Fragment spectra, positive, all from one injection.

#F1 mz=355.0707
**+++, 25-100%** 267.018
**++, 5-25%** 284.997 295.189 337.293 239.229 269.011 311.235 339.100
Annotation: Reads as siloxane background ion. This scan alone may not settle the call. Estimated probability 0.93. Elutes at 612 s.

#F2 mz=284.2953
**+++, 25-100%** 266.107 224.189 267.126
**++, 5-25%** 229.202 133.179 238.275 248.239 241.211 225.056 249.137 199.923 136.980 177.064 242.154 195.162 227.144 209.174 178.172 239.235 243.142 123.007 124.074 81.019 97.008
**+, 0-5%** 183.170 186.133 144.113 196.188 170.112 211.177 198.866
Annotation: Ion formula probably C18H38NO+. Elutes at 628 s.

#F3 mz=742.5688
**+++, 25-100%** 311.296 [C20H39O2+]
**++, 5-25%** 312.299 133.087 [C6H13O3+]
Annotation: [M+NH4]+ of C38H76O12; a weak lead is CCCCCCCCCCCCCCCCCC(=O)OCCOCCOCCOCCOCCOCCOCCOCCOCCOCCO or something close to it. Class: Fatty Acyls. Estimated probability 0.69. Elutes at 620 s.
Ranked candidates for C38H76O12 [M+NH4]+: 0.69 CCCCCCCCCCCCCCCCCC(=O)OCCOCCOCCOCCOCCOCCOCCOCCOCCOCCO; 0.31 something else

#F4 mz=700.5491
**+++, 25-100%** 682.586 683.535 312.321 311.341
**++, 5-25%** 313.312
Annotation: Ion formula probably C36H76NO11+. What was isolated is the M+2 isotope of that ion. Elutes at 634 s.

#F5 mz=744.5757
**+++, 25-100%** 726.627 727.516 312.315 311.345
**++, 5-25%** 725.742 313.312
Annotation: Ion formula probably C38H80NO12+. What was isolated is the M+2 isotope of that ion. Elutes at 625 s.

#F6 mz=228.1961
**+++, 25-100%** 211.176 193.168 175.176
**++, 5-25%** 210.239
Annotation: Ion formula probably C13H26NO2+. This scan alone may not settle the call. Some main peaks are unassigned, so the spectrum may be mixed. Elutes at 581 s.

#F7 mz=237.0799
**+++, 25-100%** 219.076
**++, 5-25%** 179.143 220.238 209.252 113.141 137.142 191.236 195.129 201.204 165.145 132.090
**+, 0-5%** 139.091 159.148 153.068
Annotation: Ion formula probably C12H14ClN2O+. This scan alone may not settle the call. Some main peaks are unassigned, so the spectrum may be mixed. Elutes at 601 s.

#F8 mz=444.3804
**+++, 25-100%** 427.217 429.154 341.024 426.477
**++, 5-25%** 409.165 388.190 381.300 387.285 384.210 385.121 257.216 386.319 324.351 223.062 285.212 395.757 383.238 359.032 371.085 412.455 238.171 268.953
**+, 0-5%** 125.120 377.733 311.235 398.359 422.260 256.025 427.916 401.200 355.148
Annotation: Reads as siloxane background ion. This scan alone may not settle the call. Estimated probability 0.93. Elutes at 614 s.

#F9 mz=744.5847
**+++, 25-100%** 133.086 [C6H13O3+] 177.113 [C8H17O4+]
**++, 5-25%** 117.091 [C6H13O2+] 221.139 [C10H21O5+] 97.101 [C7H13+] 313.311 [C20H41O2+] 111.117 [C8H15+] 131.071 [C6H11O3+]
Annotation: [M+NH4]+ of C38H78O12; a weak lead is CCCCCCCCCCCCCCCCOCCOCCOCCOCCOCCOCCOCCOCCOCCOCCOCCO or something close to it. Class: Organooxygen compounds. Estimated probability 0.62. Elutes at 585 s.
Ranked candidates for C38H78O12 [M+NH4]+: 0.62 CCCCCCCCCCCCCCCCOCCOCCOCCOCCOCCOCCOCCOCCOCCOCCOCCO; 0.38 something else

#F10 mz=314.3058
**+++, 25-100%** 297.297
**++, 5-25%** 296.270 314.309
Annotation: Ion formula probably C19H40NO2+. Some main peaks are unassigned, so the spectrum may be mixed. Elutes at 587 s.

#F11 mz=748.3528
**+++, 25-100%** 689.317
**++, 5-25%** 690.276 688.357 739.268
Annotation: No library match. Ranked ion formulas (unconfirmed): C38H54NO14+ (score 0.11, explains 78%). Elutes at 594 s.

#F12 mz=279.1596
**+++, 25-100%** 149.024 [C8H5O3+]
**++, 5-25%** 279.157 [C16H23O4+ (precursor)]
Annotation: C16H23O4+; most likely C16H22O4 as [M+H]+. No structure assigned. Estimated probability 0.99. Elutes at 609 s.
Ranked candidates for C16H22O4 [M+H]+: 0.30 Dibutyl phthalate, CCCCOC(=O)c1ccccc1C(=O)OCCCC; 0.17 Diisobutyl phthalate, CC(C)COC(=O)c1ccccc1C(=O)OCC(C)C; 0.53 something else

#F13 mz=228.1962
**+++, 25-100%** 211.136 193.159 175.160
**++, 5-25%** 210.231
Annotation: Ion formula probably C13H26NO2+. Some main peaks are unassigned, so the spectrum may be mixed. Elutes at 615 s.

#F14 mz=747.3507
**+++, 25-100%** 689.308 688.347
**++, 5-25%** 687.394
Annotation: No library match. Ranked ion formulas (unconfirmed): C41H56NaO9S+ (score 0.19, explains 65%). Elutes at 599 s.

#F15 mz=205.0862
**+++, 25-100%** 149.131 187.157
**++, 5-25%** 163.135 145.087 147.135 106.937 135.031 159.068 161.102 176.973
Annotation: Ion formula probably C12H13O3+. This scan alone may not settle the call. Some main peaks are unassigned, so the spectrum may be mixed. Elutes at 618 s.

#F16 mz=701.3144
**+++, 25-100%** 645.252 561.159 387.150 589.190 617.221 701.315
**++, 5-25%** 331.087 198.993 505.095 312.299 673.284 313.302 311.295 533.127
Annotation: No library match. Ranked ion formulas (unconfirmed): C42H42FN4O5+ (score 0.43, explains 100%). Mass differences fit C4H8 to 645.252. Elutes at 630 s.

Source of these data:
Organism: Homo sapiens
Acquired on: LTQ Velos ETD
Preparation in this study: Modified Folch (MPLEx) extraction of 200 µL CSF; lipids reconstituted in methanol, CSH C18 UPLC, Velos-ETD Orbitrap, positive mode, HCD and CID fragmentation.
Sample: clinical group: reference population (no known metabolic disease); method: lipidomics LC-MS/MS positive mode; material: cerebrospinal fluid
Data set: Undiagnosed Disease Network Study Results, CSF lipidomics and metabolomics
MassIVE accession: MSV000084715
